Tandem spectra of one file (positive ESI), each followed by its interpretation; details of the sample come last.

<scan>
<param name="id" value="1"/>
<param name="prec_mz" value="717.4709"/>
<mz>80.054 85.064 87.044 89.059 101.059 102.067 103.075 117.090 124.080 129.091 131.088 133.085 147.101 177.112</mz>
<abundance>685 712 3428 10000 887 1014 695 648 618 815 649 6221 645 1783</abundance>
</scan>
By mass alone: 147.101 C7H15O3+, 133.085 C6H13O3+, 129.091 C7H13O2+, 117.090 C6H13O2+, 103.075 C5H11O2+, 101.059 C5H9O2+, 89.059 C4H9O2+, 87.044 C4H7O2+, 85.064 C5H9O+. Often a marker: 133.085 (polyethylene glycol unit), 89.059 (polyethylene glycol unit); isomers are possible. RT 30.0 min.

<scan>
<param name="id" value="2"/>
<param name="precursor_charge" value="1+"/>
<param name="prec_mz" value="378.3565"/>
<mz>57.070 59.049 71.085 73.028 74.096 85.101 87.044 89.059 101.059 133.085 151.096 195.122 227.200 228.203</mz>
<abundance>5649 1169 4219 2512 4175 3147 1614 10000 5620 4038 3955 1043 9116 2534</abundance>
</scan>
Tentative composition C21H48NO4+. RT 30.0 min.
Annotated peaks: 57.070 = C4H9+ | 59.049 = C3H7O+ | 71.085 = C5H11+ | 73.028 = C3H5O2+ | 85.101 = C6H13+ | 87.044 = C4H7O2+ | 101.059 = C5H9O2+ | 151.096 = C6H15O4+

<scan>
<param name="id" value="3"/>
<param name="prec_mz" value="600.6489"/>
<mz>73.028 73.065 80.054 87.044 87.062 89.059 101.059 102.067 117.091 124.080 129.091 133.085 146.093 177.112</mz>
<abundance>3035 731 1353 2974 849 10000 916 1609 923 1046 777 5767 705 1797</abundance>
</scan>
By mass alone: 133.085 C6H13O3+, 129.091 C7H13O2+, 117.091 C6H13O2+, 101.059 C5H9O2+, 89.059 C4H9O2+, 87.044 C4H7O2+, 73.065 C4H9O+, 73.028 C3H5O2+. Often a marker: 133.085 (polyethylene glycol unit), 89.059 (polyethylene glycol unit); isomers are possible. RT 30.0 min.

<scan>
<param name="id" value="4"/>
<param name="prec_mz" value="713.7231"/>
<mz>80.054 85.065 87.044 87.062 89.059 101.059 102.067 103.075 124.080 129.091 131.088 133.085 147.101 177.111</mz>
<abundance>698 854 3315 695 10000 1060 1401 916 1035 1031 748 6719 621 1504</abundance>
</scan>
By mass alone: 147.101 C7H15O3+, 133.085 C6H13O3+, 129.091 C7H13O2+, 103.075 C5H11O2+, 101.059 C5H9O2+, 89.059 C4H9O2+, 87.044 C4H7O2+, 85.065 C5H9O+. Often a marker: 133.085 (polyethylene glycol unit), 89.059 (polyethylene glycol unit); isomers are possible. RT 30.0 min.

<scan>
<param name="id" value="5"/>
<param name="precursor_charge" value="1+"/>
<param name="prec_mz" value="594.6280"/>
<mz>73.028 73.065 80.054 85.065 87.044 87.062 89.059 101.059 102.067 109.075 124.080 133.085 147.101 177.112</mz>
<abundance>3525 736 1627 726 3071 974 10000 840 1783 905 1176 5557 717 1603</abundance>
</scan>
By mass alone: 147.101 C7H15O3+, 133.085 C6H13O3+, 101.059 C5H9O2+, 89.059 C4H9O2+, 87.044 C4H7O2+, 85.065 C5H9O+, 73.065 C4H9O+, 73.028 C3H5O2+. Often a marker: 133.085 (polyethylene glycol unit), 89.059 (polyethylene glycol unit); isomers are possible. RT 30.0 min.

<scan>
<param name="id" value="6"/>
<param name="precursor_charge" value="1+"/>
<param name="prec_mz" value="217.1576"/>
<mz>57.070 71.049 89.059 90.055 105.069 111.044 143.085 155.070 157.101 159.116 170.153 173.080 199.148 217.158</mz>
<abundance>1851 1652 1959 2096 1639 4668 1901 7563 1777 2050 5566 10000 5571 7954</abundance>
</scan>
Tentative composition C15H21O+. RT 30.0 min.

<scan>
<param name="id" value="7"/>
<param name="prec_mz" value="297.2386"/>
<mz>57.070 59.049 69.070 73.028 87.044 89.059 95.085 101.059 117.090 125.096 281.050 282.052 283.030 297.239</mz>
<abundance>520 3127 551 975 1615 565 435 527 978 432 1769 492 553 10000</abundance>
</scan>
Tentative composition C16H34NaO3+. Another ion of the same compound would help confirm this. RT 30.1 min.
Annotated peaks: 57.070 = C4H9+ | 59.049 = C3H7O+ | 69.070 = C5H9+ | 73.028 = C3H5O2+ | 87.044 = C4H7O2+ | 95.085 = C7H11+ | 101.059 = C5H9O2+ | 117.090 = C6H13O2+ | 125.096 = C8H13O+ | 297.239 = C16H34NaO3+ precursor

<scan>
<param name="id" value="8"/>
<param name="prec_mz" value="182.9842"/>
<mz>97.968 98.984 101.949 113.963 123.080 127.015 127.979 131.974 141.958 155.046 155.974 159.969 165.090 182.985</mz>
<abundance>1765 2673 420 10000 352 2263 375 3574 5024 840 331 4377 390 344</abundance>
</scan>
Probably not a sample metabolite as such: iron adduct ion, FeC5H7N2O2+. RT 30.2 min.

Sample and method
Organism or sample type: Archangium primigenium
MS platform: Orbitrap Fusion
Method: Orbitrap Fusion
Study: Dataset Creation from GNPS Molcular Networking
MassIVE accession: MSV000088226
